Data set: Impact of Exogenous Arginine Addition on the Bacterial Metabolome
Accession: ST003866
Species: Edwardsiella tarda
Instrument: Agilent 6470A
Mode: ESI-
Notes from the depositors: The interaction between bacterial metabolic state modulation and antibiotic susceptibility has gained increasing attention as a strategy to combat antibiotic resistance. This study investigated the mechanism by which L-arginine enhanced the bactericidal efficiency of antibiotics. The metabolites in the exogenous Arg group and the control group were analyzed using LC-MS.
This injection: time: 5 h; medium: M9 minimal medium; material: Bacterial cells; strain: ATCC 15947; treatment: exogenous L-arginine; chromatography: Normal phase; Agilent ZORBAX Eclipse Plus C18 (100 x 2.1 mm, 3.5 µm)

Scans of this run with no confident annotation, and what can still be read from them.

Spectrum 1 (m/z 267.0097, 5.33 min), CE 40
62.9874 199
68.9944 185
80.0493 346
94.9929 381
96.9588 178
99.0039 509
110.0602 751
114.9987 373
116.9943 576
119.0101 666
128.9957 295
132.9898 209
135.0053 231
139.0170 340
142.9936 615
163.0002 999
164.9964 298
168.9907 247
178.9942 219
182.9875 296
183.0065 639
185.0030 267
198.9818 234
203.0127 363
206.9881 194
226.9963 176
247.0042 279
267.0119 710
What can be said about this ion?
Mass differences fit HF to 247.0042, C2H4O2 to 206.9881.

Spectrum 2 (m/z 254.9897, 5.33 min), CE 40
68.9943 64 CF3- (C5H2F4O3 lost)
92.9945 194 C3F3- (C3H2F4O3 lost)
104.9946 418 C4F3- (C2H2F4O3 lost)
120.9899 42 C4F3O- (C2H2F4O2 lost)
142.9914 322 C4F5- (C2H2F2O3 lost)
162.9998 72 C4HF6- (C2HFO3 lost)
166.9921 43
167.1071 40
170.9867 999
190.9934 450 C5HF6O- (CHFO2 lost)
191.0120 61
210.9990 71 C5H2F7O- (CO2 lost)
214.9946 68
219.0572 228
219.0765 61
254.9867 280 C6H2F7O3- precursor
Best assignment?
Tentative composition C6H2F7O3-.

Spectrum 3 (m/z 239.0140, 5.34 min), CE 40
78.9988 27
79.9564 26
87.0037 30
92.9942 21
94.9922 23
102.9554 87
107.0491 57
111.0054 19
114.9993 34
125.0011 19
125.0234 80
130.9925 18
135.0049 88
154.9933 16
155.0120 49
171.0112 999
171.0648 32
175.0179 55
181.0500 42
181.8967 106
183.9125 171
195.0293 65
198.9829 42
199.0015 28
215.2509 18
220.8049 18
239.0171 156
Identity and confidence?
Ranked ion formulas (unconfirmed): C7H12O5PS- (score 0.18, explains 56%). The spectrum may be mixed.
